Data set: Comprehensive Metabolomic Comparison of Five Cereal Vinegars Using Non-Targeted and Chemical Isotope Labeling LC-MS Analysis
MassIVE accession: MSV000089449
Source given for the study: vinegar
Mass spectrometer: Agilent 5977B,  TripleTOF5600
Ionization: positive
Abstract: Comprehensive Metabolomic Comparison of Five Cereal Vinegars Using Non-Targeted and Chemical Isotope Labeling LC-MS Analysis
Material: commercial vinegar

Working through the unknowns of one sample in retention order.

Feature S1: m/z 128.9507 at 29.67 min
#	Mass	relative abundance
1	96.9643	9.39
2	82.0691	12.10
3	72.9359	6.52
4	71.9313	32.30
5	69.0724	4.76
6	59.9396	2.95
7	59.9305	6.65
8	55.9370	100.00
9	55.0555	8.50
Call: Likely inorganic or metal-containing ion.

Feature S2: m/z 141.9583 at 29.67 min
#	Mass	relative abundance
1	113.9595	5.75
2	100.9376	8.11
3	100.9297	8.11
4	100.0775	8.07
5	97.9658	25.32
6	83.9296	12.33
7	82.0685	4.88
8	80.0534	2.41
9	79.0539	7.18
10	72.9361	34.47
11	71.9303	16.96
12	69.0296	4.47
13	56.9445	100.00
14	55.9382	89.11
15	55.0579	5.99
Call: Likely inorganic or metal-containing ion.

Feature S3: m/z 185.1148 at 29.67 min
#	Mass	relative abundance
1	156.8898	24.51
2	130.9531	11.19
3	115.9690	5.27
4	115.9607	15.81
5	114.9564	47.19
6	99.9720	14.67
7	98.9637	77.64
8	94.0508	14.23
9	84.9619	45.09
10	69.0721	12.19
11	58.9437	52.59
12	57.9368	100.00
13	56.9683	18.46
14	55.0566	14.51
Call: Likely inorganic or metal-containing ion.

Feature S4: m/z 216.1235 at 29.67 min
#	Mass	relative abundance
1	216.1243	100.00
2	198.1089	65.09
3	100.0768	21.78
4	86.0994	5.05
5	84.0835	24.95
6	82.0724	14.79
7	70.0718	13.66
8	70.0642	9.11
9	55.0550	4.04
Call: The ion is C10H18NO4+. A better scan would help confirm this.

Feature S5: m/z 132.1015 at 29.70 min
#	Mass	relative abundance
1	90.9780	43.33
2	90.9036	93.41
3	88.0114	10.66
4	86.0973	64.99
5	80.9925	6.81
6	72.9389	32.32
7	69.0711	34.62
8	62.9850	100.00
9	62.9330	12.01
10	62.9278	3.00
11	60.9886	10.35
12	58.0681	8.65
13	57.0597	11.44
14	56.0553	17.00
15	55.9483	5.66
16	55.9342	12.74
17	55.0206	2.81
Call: Likely formula C6H13NO2 ([M+H]+, ion C6H14NO2+). Some main peaks are unassigned, so the spectrum may be mixed.

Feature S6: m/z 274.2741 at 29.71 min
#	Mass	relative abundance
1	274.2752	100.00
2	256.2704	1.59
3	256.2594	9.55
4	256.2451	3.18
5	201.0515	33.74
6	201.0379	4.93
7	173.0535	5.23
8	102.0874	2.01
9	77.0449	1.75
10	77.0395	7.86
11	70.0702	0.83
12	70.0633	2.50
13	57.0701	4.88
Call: The ion is C16H36NO2+. A better scan would help confirm this.

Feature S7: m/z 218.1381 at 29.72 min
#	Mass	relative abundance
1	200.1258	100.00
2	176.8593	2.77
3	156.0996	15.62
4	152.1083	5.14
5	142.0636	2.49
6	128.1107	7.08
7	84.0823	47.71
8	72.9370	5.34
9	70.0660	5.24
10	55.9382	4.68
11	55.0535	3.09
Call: Best ion formula, uncertain: C10H20NO4+. The call may need more than this one scan.

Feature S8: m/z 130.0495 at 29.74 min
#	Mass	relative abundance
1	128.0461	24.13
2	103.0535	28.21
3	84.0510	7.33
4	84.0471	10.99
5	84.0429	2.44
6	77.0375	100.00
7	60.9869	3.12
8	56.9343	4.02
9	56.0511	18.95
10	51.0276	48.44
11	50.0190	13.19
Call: The ion is C5H8NO3+. Some main peaks are unassigned, so the spectrum may be mixed.

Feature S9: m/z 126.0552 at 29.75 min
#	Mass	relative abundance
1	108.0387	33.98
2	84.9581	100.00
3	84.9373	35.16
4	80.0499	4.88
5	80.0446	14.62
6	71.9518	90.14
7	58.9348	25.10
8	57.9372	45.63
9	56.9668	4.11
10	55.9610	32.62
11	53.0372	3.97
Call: The ion is C6H8NO2+. Some main peaks are unassigned, so the spectrum may be mixed.

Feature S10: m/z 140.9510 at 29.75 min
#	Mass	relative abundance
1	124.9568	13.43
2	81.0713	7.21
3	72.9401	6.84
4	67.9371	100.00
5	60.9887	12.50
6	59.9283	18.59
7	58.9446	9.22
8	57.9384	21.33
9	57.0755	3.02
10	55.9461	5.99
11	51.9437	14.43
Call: Likely inorganic or metal-containing ion.

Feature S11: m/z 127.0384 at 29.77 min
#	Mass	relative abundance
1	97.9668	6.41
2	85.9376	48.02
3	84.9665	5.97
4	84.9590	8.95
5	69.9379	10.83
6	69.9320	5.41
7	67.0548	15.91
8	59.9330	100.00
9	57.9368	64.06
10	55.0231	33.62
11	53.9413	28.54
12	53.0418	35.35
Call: Best ion formula, uncertain: C6H7O3+. This ion alone may not settle the call. Some main peaks are unassigned, so the spectrum may be mixed.

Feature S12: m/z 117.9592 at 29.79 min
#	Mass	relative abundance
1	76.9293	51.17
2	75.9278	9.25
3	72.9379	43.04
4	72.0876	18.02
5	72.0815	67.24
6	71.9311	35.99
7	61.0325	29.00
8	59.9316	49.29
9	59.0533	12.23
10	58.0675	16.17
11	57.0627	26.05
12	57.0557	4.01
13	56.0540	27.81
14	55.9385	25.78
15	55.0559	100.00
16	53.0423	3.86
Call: Precursor loses CH3NO to 72.9379. Formula: undetermined. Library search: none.

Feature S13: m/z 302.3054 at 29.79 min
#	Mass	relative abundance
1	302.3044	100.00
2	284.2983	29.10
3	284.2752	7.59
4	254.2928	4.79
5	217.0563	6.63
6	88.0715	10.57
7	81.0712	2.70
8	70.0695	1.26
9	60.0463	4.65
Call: Best ion formula, uncertain: C18H40NO2+. A better scan would help confirm this.

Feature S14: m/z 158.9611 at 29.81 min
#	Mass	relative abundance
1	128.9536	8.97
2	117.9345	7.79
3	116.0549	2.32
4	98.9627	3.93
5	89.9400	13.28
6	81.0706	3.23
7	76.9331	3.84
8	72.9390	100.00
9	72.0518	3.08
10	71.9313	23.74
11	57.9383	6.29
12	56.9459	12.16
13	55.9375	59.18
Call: Likely inorganic or metal-containing ion.

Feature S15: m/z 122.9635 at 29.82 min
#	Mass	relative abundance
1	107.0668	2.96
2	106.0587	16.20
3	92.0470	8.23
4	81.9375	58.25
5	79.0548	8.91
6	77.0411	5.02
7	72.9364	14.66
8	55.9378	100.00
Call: Likely inorganic or metal-containing ion.

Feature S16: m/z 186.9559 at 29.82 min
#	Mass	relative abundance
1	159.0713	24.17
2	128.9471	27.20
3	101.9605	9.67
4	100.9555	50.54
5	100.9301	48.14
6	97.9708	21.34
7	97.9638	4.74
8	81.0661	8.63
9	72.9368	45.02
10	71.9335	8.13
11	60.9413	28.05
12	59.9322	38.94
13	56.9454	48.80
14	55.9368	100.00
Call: Likely inorganic or metal-containing ion.

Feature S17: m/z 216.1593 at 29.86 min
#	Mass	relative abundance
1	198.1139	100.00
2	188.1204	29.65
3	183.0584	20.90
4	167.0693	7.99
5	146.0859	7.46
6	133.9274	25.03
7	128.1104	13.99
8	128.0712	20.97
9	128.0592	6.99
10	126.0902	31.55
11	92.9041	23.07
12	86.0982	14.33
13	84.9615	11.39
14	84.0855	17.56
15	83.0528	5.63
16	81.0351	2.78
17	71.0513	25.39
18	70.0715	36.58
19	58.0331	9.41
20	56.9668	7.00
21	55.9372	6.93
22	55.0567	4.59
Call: Likely formula C11H21NO3 ([M+H]+, ion C11H22NO3+). Some main peaks are unassigned, so the spectrum may be mixed.

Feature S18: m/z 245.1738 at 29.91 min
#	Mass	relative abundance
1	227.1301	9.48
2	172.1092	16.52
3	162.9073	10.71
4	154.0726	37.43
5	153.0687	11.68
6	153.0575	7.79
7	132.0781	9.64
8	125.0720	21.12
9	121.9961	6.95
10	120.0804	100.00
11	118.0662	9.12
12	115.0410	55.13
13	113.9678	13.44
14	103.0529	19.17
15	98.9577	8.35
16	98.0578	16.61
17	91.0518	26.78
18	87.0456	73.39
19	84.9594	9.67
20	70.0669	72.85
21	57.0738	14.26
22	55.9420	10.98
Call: Formula: undetermined. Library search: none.

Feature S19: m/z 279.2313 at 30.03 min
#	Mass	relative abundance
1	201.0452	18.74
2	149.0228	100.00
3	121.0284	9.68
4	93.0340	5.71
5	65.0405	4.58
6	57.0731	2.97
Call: Best ion formula, uncertain: C18H31O2+. This ion alone may not settle the call. Some main peaks are unassigned, so the spectrum may be mixed.

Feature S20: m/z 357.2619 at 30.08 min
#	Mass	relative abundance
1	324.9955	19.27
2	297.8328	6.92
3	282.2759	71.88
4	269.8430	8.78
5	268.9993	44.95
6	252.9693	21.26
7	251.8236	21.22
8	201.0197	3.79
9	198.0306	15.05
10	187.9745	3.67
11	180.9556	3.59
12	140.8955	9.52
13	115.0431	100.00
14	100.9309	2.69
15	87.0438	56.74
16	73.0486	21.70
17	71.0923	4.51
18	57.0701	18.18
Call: Fragments with one fitting formula: 87.0438 C4H7O2+, 57.0701 C4H9+. Formula: undetermined. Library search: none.

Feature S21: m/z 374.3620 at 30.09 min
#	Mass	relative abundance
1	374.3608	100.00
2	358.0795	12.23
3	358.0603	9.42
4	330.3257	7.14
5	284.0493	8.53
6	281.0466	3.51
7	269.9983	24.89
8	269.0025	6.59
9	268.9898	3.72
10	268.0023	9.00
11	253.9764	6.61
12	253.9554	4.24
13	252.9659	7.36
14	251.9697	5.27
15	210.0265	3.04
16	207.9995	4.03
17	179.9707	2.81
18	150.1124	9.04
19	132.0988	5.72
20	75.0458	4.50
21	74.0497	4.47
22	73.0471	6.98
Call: Best ion formula, uncertain: C22H48NO3+.

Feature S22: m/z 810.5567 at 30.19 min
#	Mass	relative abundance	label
1	810.5586	25.10	C41H80NO14+ (precursor)
2	793.6176	3.47
3	793.5328	100.00	C41H77O14+
4	481.3551	7.39
5	409.2968	2.33
6	367.2294	10.31	C24H31O3+
7	295.1737	4.98
8	291.2453	2.84
9	291.2349	3.30
10	283.1594	3.21
11	227.1266	3.99
12	147.1012	8.07	C7H15O3+
13	131.0719	6.61
Call: Likely formula C41H76O14 ([M+NH4]+, ion C41H80NO14+).
